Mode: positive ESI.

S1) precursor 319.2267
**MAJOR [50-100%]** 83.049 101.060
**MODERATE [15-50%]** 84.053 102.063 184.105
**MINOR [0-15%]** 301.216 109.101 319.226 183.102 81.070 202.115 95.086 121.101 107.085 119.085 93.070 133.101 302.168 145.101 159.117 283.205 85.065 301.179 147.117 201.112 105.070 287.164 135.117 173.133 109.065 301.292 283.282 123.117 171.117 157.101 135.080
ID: C20H31O3+; most likely C20H30O3 as [M+H]+. No structure assigned. Elutes at 9.7 min.
Peak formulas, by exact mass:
  81.070 C6H9+
  83.049 C5H7O+
  85.065 C5H9O+
  93.070 C7H9+
  95.086 C7H11+
  101.060 C5H9O2+
  105.070 C8H9+
  107.085 C8H11+
  109.065 C7H9O+
  109.101 C8H13+
  119.085 C9H11+
  135.117 C10H15+
  145.101 C11H13+
  147.117 C11H15+
  159.117 C12H15+
  173.133 C13H17+
  183.102 C10H15O3+
  283.205 C20H27O+ (loss of 2 H2O)
  301.216 C20H29O2+ (loss of H2O)
  319.226 C20H31O3+ precursor

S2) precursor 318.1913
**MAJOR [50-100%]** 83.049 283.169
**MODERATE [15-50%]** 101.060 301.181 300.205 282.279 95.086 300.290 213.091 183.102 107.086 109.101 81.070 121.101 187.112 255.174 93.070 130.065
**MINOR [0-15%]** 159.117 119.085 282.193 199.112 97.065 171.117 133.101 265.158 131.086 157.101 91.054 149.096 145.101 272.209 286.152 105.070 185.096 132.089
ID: C15H28NO6+; most likely C15H24O6 as [M+NH4]+. No structure assigned. This scan alone may not settle the call. Elutes at 9.7 min.
Peak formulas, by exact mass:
  81.070 C6H9+
  83.049 C5H7O+
  91.054 C7H7+
  93.070 C7H9+
  95.086 C7H11+
  97.065 C6H9O+
  101.060 C5H9O2+
  105.070 C8H9+
  107.086 C8H11+
  109.101 C8H13+
  119.085 C9H11+
  131.086 C10H11+
  145.101 C11H13+
  149.096 C10H13O+
  157.101 C12H13+
  159.117 C12H15+
  171.117 C13H15+
  183.102 C10H15O3+
  185.096 C13H13O+
  187.112 C13H15O+
  199.112 C14H15O+

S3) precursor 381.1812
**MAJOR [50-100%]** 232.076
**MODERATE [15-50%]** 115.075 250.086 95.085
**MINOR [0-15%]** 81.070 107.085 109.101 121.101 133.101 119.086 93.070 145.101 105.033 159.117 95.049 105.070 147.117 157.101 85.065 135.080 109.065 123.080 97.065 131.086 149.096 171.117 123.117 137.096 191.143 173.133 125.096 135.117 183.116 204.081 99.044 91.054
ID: [M+NH4]+ of C22H21NO4; a weak lead is CCC(COC(=O)C(C#N)=C(c1ccccc1)c1ccccc1)CC(=O)O or something close to it. Likely class: Benzene and substituted derivatives. Elutes at 9.8 min.
Ranked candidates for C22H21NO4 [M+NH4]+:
  0.13 CCC(COC(=O)C(C#N)=C(c1ccccc1)c1ccccc1)CC(=O)O
  0.06 4-acetyloxybutyl 2-cyano-3,3-diphenylprop-2-enoate, CC(=O)OCCCCOC(=O)C(C#N)=C(c1ccccc1)c1ccccc1
  0.81 something else
Peak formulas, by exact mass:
  81.070 C6H9+
  85.065 C5H9O+
  91.054 C7H7+
  93.070 C7H9+
  95.049 C6H7O+
  95.085 C7H11+
  97.065 C6H9O+
  99.044 C5H7O2+
  105.033 C7H5O+
  105.070 C8H9+
  107.085 C8H11+
  109.065 C7H9O+
  109.101 C8H13+
  115.075 C6H11O2+
  119.086 C9H11+
  123.080 C8H11O+
  123.117 C9H15+
  125.096 C8H13O+
  131.086 C10H11+
  135.080 C9H11O+
  135.117 C10H15+
  137.096 C9H13O+
  145.101 C11H13+
  147.117 C11H15+
  149.096 C10H13O+
  157.101 C12H13+
  159.117 C12H15+
  171.117 C13H15+
  173.133 C13H17+
  183.116 C14H15+
  191.143 C13H19O+
  204.081 C15H10N+
  232.076 C16H10NO+
  250.086 C16H12NO2+

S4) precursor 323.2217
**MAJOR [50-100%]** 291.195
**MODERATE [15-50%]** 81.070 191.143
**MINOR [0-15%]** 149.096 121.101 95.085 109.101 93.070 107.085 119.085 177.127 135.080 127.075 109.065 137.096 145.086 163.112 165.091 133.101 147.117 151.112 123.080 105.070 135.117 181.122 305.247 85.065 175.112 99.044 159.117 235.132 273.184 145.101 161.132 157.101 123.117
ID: Tentatively the lipid FA 18:4;O2 methyl ester (C19H30O4, [M+H]+). Elutes at 10.2 min.
Peak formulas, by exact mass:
  81.070 C6H9+
  85.065 C5H9O+
  93.070 C7H9+
  95.085 C7H11+
  99.044 C5H7O2+
  105.070 C8H9+
  107.085 C8H11+
  109.065 C7H9O+
  109.101 C8H13+
  119.085 C9H11+
  123.080 C8H11O+
  127.075 C7H11O2+
  135.080 C9H11O+
  135.117 C10H15+
  137.096 C9H13O+
  145.086 C7H13O3+
  145.101 C11H13+
  147.117 C11H15+
  149.096 C10H13O+
  151.112 C10H15O+
  157.101 C12H13+
  159.117 C12H15+
  161.132 C12H17+
  163.112 C11H15O+
  165.091 C10H13O2+
  175.112 C12H15O+
  177.127 C12H17O+
  181.122 C11H17O2+
  191.143 C13H19O+
  235.132 C14H19O3+ (loss of C5H12O)
  273.184 C18H25O2+ (loss of CH6O2)
  291.195 C18H27O3+ (loss of CH4O)

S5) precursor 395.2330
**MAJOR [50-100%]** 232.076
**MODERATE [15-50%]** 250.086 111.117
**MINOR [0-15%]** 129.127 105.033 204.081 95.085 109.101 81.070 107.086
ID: The ion is C24H31N2O3+. Some main peaks are unassigned, so the spectrum may be mixed. Elutes at 10.2 min.

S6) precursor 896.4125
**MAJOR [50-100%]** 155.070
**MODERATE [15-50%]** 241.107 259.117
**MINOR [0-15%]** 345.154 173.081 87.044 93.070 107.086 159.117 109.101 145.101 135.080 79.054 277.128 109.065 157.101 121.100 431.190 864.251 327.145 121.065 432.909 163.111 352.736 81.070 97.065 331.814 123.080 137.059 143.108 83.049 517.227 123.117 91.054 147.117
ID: Tentatively CC(O)CC(=O)OC(C)CC(=O)OC(C)CC(=O)OC(C)CC(=O)OC(C)CC(=O)OC(C)CC(=O)OC(C)CC(=O)OC(C)CC(=O)OC(C)CC(=O)OC(C)CC(=O)O (C40H62O21, [M+NH4]+). Elutes at 9.9 min.
Ranked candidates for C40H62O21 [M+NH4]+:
  0.55 CC(O)CC(=O)OC(C)CC(=O)OC(C)CC(=O)OC(C)CC(=O)OC(C)CC(=O)OC(C)CC(=O)OC(C)CC(=O)OC(C)CC(=O)OC(C)CC(=O)OC(C)CC(=O)O
  0.45 something else
Peak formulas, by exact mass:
  87.044 C4H7O2+
  93.070 C7H9+
  107.086 C8H11+
  109.101 C8H13+
  145.101 C11H13+
  155.070 C8H11O3+
  159.117 C12H15+
  173.081 C8H13O4+
  241.107 C12H17O5+
  259.117 C12H19O6+
  345.154 C16H25O8+

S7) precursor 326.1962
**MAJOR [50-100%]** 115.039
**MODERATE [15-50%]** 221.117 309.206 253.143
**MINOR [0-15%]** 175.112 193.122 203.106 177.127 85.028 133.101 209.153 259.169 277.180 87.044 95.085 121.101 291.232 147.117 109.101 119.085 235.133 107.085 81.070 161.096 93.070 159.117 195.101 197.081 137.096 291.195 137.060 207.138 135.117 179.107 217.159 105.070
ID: Ion formula probably C17H28NO5+. Elutes at 10.3 min.
Peak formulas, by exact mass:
  85.028 C4H5O2+
  87.044 C4H7O2+
  95.085 C7H11+
  115.039 C5H7O3+
  175.112 C12H15O+
  177.127 C12H17O+
  193.122 C12H17O2+
  209.153 C13H21O2+
  221.117 C13H17O3+
  253.143 C14H21O4+ (loss of C3H7NO)

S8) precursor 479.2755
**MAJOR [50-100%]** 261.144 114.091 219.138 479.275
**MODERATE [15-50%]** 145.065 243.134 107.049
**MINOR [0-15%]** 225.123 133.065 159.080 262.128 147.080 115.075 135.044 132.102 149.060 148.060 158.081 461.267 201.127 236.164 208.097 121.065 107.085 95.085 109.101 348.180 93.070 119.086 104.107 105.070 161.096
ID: C25H39N2O7+; most likely C25H38N2O7 as [M+H]+. No structure assigned. Elutes at 9.7 min.
Peak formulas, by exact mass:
  107.049 C7H7O+
  114.091 C6H12NO+
  115.075 C6H11O2+
  132.102 C6H14NO2+
  133.065 C9H9O+
  135.044 C8H7O2+
  145.065 C10H9O+
  147.080 C10H11O+
  148.060 C5H10NO4+
  149.060 C9H9O2+
  158.081 C7H12NO3+
  159.080 C11H11O+
  219.138 C14H19O2+
  225.123 C11H17N2O3+
  243.134 C11H19N2O4+
  261.144 C11H21N2O5+
  262.128 C11H20NO6+
  479.275 C25H39N2O7+ precursor

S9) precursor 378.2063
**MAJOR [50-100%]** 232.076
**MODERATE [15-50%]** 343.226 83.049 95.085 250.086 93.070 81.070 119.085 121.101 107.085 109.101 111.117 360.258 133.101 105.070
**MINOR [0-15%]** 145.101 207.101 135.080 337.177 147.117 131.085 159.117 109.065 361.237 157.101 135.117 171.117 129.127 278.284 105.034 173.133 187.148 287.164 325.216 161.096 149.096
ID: [M+H]+ of C24H27NO3; a weak lead is 5-Hydroxy-Octocrylen, CCC(CCC(C)O)COC(=O)C(C#N)=C(c1ccccc1)c1ccccc1 or something close to it. Likely class: Benzene and substituted derivatives. Elutes at 10.2 min.
Peak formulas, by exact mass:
  81.070 C6H9+
  83.049 C5H7O+
  93.070 C7H9+
  95.085 C7H11+
  105.034 C7H5O+
  105.070 C8H9+
  107.085 C8H11+
  109.065 C7H9O+
  109.101 C8H13+
  111.117 C8H15+
  119.085 C9H11+
  129.127 C8H17O+
  131.085 C10H11+
  135.080 C9H11O+
  135.117 C10H15+
  145.101 C11H13+
  147.117 C11H15+
  149.096 C10H13O+
  157.101 C12H13+
  159.117 C12H15+
  161.096 C11H13O+
  171.117 C13H15+
  173.133 C13H17+
  187.148 C14H19+
  207.101 C12H15O3+
  232.076 C16H10NO+
  250.086 C16H12NO2+
  287.164 C18H23O3+ (loss of C6H5N)

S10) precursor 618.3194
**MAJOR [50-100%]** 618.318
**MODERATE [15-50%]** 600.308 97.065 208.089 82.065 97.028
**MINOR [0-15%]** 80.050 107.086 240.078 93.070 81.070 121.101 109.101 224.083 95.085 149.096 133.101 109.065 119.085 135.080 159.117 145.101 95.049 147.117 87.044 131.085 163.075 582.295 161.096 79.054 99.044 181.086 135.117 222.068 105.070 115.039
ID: Ranked ion formulas (unconfirmed): C33H49NO8P+, score 0.61; C40H44NO5+, score 0.24. Top candidate: [M+H]+ of C33H48NO8P. Assuming C33H49NO8P+: main product ions: 600.308 C33H47NO7P+, 240.078 C11H15NO3P+, 181.086 C10H13O3+, 163.075 C10H11O2+, 161.096 C11H13O+, 159.117 C12H15+, 149.096 C10H13O+, 147.117 C11H15+, 145.101 C11H13+, 135.117 C10H15+, 135.080 C9H11O+, 131.085 C10H11+, 119.085 C9H11+, 115.039 C5H7O3+, 109.101 C8H13+, 109.065 C7H9O+, 107.086 C8H11+, 105.070 C8H9+, 99.044 C5H7O2+, 97.065 C6H9O+, 97.028 C5H5O2+, 95.085 C7H11+, 95.049 C6H7O+, 93.070 C7H9+, 87.044 C4H7O2+, 82.065 C5H8N+, 81.070 C6H9+, 80.050 C5H6N+, 79.054 C6H7+. Neutral losses: H2O to 600.308. Elutes at 10.1 min.

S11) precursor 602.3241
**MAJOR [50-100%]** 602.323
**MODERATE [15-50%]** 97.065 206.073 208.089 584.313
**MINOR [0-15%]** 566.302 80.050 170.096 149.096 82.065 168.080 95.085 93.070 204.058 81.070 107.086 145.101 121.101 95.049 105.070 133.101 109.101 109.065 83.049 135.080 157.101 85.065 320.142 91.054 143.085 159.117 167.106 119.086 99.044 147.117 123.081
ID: Ranked ion formulas (unconfirmed): C33H49NO7P+, score 0.74; C35H44N3O6+, score 0.10. Top candidate: [M+H]+ of C33H48NO7P. Assuming C33H49NO7P+: fragments: 584.313 C33H47NO6P+, 566.302 C33H45NO5P+, 170.096 C12H12N+, 168.080 C12H10N+, 167.106 C10H15O2+, 159.117 C12H15+, 157.101 C12H13+, 149.096 C10H13O+, 147.117 C11H15+, 145.101 C11H13+, 143.085 C11H11+, 135.080 C9H11O+, 123.081 C8H11O+, 119.086 C9H11+, 109.101 C8H13+, 109.065 C7H9O+, 107.086 C8H11+, 105.070 C8H9+, 99.044 C5H7O2+, 97.065 C6H9O+, 95.085 C7H11+, 95.049 C6H7O+, 93.070 C7H9+, 91.054 C7H7+, 85.065 C5H9O+, 83.049 C5H7O+, 82.065 C5H8N+, 81.070 C6H9+, 80.050 C5H6N+. Neutral losses: H2O to 584.313, 2 H2O to 566.302. Elutes at 10.1 min.

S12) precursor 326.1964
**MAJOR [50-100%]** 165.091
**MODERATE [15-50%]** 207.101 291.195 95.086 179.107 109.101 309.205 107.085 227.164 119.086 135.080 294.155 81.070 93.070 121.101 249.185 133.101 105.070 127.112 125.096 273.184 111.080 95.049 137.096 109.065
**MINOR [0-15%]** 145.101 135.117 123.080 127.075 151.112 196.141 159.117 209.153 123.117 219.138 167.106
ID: Ion formula probably C17H28NO5+. Elutes at 9.9 min.
Peak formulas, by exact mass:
  81.070 C6H9+
  93.070 C7H9+
  95.049 C6H7O+
  95.086 C7H11+
  105.070 C8H9+
  107.085 C8H11+
  109.065 C7H9O+
  109.101 C8H13+
  111.080 C7H11O+
  119.086 C9H11+
  123.080 C8H11O+
  123.117 C9H15+
  125.096 C8H13O+
  127.075 C7H11O2+
  127.112 C8H15O+
  135.080 C9H11O+
  135.117 C10H15+
  137.096 C9H13O+
  145.101 C11H13+
  151.112 C10H15O+
  159.117 C12H15+
  165.091 C10H13O2+
  167.106 C10H15O2+
  179.107 C11H15O2+
  207.101 C12H15O3+
  209.153 C13H21O2+
  219.138 C14H19O2+
  227.164 C13H23O3+ (loss of C4H5NO2)
  249.185 C16H25O2+ (loss of CH3NO3)

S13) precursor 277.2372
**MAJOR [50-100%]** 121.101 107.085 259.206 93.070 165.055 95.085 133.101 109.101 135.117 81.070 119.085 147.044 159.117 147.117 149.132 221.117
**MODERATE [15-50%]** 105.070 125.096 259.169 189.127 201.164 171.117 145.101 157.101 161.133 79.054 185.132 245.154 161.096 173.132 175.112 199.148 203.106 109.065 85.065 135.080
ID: C15H33O4+; most likely C15H32O4 as [M+H]+. No structure assigned. This scan alone may not settle the call. Elutes at 10.1 min.
Ranked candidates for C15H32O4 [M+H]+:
  0.30 2-[2-(2-nonoxyethoxy)ethoxy]ethanol, CCCCCCCCCOCCOCCOCCO
  0.70 something else
Peak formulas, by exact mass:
  79.054 C6H7+
  81.070 C6H9+
  85.065 C5H9O+
  93.070 C7H9+
  95.085 C7H11+
  105.070 C8H9+
  107.085 C8H11+
  109.065 C7H9O+
  109.101 C8H13+
  119.085 C9H11+
  125.096 C8H13O+
  135.117 C10H15+
  147.117 C11H15+
  149.132 C11H17+
  161.133 C12H17+

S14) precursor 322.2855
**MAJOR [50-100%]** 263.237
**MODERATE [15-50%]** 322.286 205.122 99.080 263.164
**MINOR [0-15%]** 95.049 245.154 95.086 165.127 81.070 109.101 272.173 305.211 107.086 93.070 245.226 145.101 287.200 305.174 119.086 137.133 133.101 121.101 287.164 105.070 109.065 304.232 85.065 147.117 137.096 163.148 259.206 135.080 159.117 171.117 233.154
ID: The ion is C19H36N3O+. This scan alone may not settle the call. Elutes at 9.8 min.
Peak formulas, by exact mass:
  81.070 C6H9+
  85.065 C5H9O+
  93.070 C7H9+
  95.049 C6H7O+
  95.086 C7H11+
  99.080 C6H11O+
  105.070 C8H9+
  107.086 C8H11+
  109.065 C7H9O+
  109.101 C8H13+
  119.086 C9H11+
  137.133 C10H17+
  145.101 C11H13+
  165.127 C11H17O+
  245.226 C18H29+ (loss of CH7N3O)
  263.237 C18H31O+ (loss of CH5N3)
  322.286 C19H36N3O+ precursor

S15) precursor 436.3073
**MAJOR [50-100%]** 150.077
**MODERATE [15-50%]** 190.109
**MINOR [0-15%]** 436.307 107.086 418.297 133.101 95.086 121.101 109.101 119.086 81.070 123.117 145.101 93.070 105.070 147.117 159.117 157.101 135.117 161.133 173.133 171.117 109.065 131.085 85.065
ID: C26H38N5O+; most likely C26H38N5O as [M]+. No structure assigned. Elutes at 9.8 min.
Peak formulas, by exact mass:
  81.070 C6H9+
  93.070 C7H9+
  95.086 C7H11+
  105.070 C8H9+
  107.086 C8H11+
  109.101 C8H13+
  119.086 C9H11+
  123.117 C9H15+
  145.101 C11H13+
  150.077 C6H8N5+
  190.109 C9H12N5+
  418.297 C26H36N5+ (loss of H2O)
  436.307 C26H38N5O+ precursor

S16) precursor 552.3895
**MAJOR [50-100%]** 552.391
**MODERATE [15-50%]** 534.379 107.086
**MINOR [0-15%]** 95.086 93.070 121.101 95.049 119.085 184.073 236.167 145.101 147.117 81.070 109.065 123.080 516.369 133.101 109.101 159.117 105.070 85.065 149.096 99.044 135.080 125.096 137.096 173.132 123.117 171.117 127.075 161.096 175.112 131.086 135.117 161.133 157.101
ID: C31H54NO7+; most likely C31H53NO7 as [M+H]+. No structure assigned. This scan alone may not settle the call. Elutes at 9.8 min.
Peak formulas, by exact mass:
  81.070 C6H9+
  85.065 C5H9O+
  93.070 C7H9+
  95.049 C6H7O+
  95.086 C7H11+
  99.044 C5H7O2+
  105.070 C8H9+
  107.086 C8H11+
  109.065 C7H9O+
  109.101 C8H13+
  119.085 C9H11+
  123.080 C8H11O+
  123.117 C9H15+
  125.096 C8H13O+
  127.075 C7H11O2+
  131.086 C10H11+
  135.080 C9H11O+
  135.117 C10H15+
  137.096 C9H13O+
  145.101 C11H13+
  147.117 C11H15+
  149.096 C10H13O+
  157.101 C12H13+
  159.117 C12H15+
  161.096 C11H13O+
  161.133 C12H17+
  171.117 C13H15+
  173.132 C13H17+
  175.112 C12H15O+
  184.073 C9H12O4+•
  516.369 C31H50NO5+ (loss of 2 H2O)
  534.379 C31H52NO6+ (loss of H2O)
  552.391 C31H54NO7+ precursor

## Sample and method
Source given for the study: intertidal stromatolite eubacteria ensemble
Mass spectrometer: Q Exactive
Site: S8
Material: pool water (dissolved organic matter)
Method: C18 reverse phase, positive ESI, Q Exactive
Setting: stromatolite barrage pool
Dataset: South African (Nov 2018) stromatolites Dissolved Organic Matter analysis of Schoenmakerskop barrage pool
